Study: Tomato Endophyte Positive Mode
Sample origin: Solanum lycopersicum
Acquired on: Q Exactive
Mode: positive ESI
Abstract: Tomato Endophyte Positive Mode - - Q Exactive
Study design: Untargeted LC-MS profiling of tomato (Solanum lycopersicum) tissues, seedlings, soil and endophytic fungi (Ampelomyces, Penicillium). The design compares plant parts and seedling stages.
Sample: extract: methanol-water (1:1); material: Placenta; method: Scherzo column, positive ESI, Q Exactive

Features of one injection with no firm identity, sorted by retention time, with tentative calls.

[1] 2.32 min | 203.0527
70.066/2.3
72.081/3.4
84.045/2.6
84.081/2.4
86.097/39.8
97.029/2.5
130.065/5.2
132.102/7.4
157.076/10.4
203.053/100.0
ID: By mass alone: 157.076 C10H9N2+, 130.065 C9H8N+, 84.045 C4H6NO+.

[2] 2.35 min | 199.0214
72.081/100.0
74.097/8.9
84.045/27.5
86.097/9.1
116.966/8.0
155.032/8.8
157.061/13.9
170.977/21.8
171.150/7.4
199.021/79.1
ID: Best ion formula, uncertain: C6H8NaO6+. Much of the strong signal is not assigned to this ion.

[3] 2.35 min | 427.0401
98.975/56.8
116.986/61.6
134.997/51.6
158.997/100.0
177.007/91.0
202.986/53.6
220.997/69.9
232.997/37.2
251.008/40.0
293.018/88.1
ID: Mass differences fit C6H8O6 to 251.008. Tentative formulas, best first: C11H15N4O12S+ (100% of fragment height).
